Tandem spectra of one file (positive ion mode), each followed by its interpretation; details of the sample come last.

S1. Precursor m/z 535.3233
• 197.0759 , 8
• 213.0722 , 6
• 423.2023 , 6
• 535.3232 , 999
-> Best ion formula, uncertain: C28H48NaO8+. Retention time: 431 s.

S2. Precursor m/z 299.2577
• 67.0542 , 137 C5H7+
• 69.0701 , 85 C5H9+
• 71.0858 , 371 C5H11+
• 79.0540 , 255 C6H7+
• 81.0694 , 737 C6H9+
• 83.0851 , 242 C6H11+
• 91.0543 , 115 C7H7+
• 93.0698 , 106 C7H9+
• 95.0849 , 689 C7H11+
• 97.1010 , 191 C7H13+
• 105.0691 , 150 C8H9+
• 107.0847 , 477 C8H11+
• 109.1005 , 401 C8H13+
• 119.0856 , 108 C9H11+
• 121.1004 , 114 C9H13+
• 123.1163 , 612 C9H15+
• 133.1004 , 291 C10H13+
• 135.1146 , 109
• 137.1315 , 118 C10H17+
• 141.1269 , 999 C9H17O+
• 147.1160 , 189 C11H15+
• 151.1481 , 72 C11H19+
• 161.1310 , 227 C12H17+
• 175.1494 , 121
• 183.1729 , 116 C12H23O+
• 235.2444 , 108
• 245.2244 , 203 C18H29+ loss of 3 H2O
• 253.2525 , 115 C17H33O+ loss of CH2O2
-> [M+H]+ of C18H34O3; best candidate, uncertain: 10-Oxooctadecanoic acid, CCCCCCCCC(=O)CCCCCCCCC(=O)O. Class: Fatty Acyls. Retention time: 432 s.
Chance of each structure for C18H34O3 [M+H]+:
10-Oxooctadecanoic acid, CCCCCCCCC(=O)CCCCCCCCC(=O)O: 65%
other: 35%

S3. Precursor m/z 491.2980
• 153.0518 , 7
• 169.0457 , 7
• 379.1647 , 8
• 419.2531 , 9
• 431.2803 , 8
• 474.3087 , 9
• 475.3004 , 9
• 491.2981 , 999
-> Best ion formula, uncertain: C26H44NaO7+. Retention time: 434 s.

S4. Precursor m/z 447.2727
• 165.0910 , 74 C10H13O2+
• 166.0927 , 13
• 199.0910 , 9
• 335.1468 , 25 C16H24NaO6+
• 337.1596 , 15 C16H26NaO6+
• 369.2946 , 18
• 370.3001 , 11
• 447.2714 , 999 C24H40NaO6+ precursor
-> Likely formula C24H40O6 ([M+Na]+, ion C24H40NaO6+). This scan alone may not settle the call. Retention time: 436 s.

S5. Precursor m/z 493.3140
• 171.0625 , 31 C6H12NaO4+
• 491.3028 , 28
• 493.3126 , 999 C26H46NaO7+ precursor
-> Best ion formula, uncertain: C26H46NaO7+. This scan alone may not settle the call. Retention time: 438 s.

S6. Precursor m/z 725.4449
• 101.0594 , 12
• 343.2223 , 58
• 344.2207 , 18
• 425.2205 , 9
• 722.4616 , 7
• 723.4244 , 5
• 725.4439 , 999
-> Best ion formula, uncertain: C43H67O5P2+. This scan alone may not settle the call. Retention time: 440 s.

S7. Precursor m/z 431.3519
• 83.0873 , 53
• 151.0743 , 999 C9H11O2+
• 152.0812 , 101
• 165.0918 , 48
• 177.0885 , 87
• 191.1032 , 113
• 203.1096 , 49
• 217.1204 , 87 C14H17O2+
• 221.1174 , 64 C13H17O3+
• 337.2044 , 41
-> Likely formula C28H46O3 ([M+H]+, ion C28H47O3+). Class: Prenol lipids. This scan alone may not settle the call. Retention time: 442 s.
Chance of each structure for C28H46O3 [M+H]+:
Cc1c(O)cc2c(c1C)OC(C)(C(=O)CCC(C)CCCC(C)CCCC(C)C)CC2 (in silico): 7%
Cc1c(O)cc2c(c1C)OC(C)(CCCC(C)CCCC(C)CCCC(C)C)CC2=O: 4%
other: 89%

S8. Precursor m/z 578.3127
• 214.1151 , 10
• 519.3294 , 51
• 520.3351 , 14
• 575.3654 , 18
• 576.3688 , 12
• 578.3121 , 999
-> Best ion formula, uncertain: C29H49NNaO7S+. Another ion of the same compound would help confirm this. Retention time: 442 s.

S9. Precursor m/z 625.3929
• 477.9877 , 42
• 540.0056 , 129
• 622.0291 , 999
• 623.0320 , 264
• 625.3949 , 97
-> Best ion formula, uncertain: C32H58NaO10+. Another ion of the same compound would help confirm this. Much of the strong signal is not assigned to this ion. Retention time: 442 s.

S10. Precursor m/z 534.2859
• 133.0876 , 12
• 149.0984 , 8 C7H17OS+
• 190.9207 , 7
• 457.3600 , 13
• 475.3020 , 44 C26H44NaO6+ loss of CHNS
• 476.3084 , 19 C26H45NaO6+•
• 531.3865 , 14
• 532.3912 , 18
• 534.2863 , 999 C27H45NNaO6S+ precursor
-> Best ion formula, uncertain: C27H45NNaO6S+. This scan alone may not settle the call. Retention time: 444 s.

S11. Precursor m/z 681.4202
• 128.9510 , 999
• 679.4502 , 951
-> Best ion formula, uncertain: C35H62NaO11+. Another ion of the same compound would help confirm this. Retention time: 444 s.

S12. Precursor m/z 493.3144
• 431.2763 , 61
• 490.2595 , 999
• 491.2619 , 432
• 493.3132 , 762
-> Best ion formula, uncertain: C26H46NaO7+. Another ion of the same compound would help confirm this. Much of the strong signal is not assigned to this ion. Retention time: 445 s.

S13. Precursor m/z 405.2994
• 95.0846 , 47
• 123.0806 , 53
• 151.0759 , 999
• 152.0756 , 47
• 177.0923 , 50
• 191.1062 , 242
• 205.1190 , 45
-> Ion formula C25H41O4+; adduct and structure open. This scan alone may not settle the call. Retention time: 445 s.

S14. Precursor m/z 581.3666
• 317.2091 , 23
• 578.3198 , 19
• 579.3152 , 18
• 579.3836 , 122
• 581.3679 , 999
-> Best ion formula, uncertain: C30H54NaO9+. Another ion of the same compound would help confirm this. Retention time: 446 s.

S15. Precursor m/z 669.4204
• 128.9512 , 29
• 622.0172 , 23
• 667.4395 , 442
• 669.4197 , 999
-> Best ion formula, uncertain: C34H62NaO11+. Another ion of the same compound would help confirm this. Retention time: 446 s.

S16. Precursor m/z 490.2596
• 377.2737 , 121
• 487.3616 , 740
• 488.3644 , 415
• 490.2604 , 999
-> Best ion formula, uncertain: C25H41NNaO5S+. Another ion of the same compound would help confirm this. Retention time: 447 s.

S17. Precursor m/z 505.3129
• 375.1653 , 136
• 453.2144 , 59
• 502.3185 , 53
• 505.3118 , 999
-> Best ion formula, uncertain: C27H46NaO7+. Another ion of the same compound would help confirm this. Retention time: 452 s.

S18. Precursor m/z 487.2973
• 263.0449 , 457 C13H12O4P+
• 264.0486 , 64
• 319.1092 , 686 C17H20O4P+
• 320.1160 , 169 C17H21O4P+•
• 375.1720 , 999 C21H28O4P+
• 376.1750 , 351
• 431.2325 , 76 C25H36O4P+ loss of C4H8
• 432.2406 , 59
• 484.3083 , 45
• 484.8005 , 110
• 485.1133 , 289
-> [M+H]+ of C29H43O4P; best candidate, uncertain: CC(C)(C)c1cc2c(c(C(C)(C)C)c1)OP(=O)(O)Oc1c(cc(C(C)(C)C)cc1C(C)(C)C)C2. Class: Organic phosphoric acids and derivatives. Retention time: 454 s.
Chance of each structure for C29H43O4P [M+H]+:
CC(C)(C)c1cc2c(c(C(C)(C)C)c1)OP(=O)(O)Oc1c(cc(C(C)(C)C)cc1C(C)(C)C)C2: 58%
other: 42%

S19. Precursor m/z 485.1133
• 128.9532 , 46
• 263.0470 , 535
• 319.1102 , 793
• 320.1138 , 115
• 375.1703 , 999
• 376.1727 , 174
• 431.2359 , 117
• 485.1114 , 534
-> Best ion formula, uncertain: C23H21F3N2NaO3S+. Another ion of the same compound would help confirm this. Retention time: 455 s.

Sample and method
Organism: Homo sapiens
Acquired on: maXis
Preparation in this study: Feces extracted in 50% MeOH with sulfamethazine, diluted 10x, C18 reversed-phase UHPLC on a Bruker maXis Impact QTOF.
Method: C18 RP-UHPLC, Bruker maXis Impact
Treatment: no buffer
Extract: 50% methanol
Material: feces
Clinical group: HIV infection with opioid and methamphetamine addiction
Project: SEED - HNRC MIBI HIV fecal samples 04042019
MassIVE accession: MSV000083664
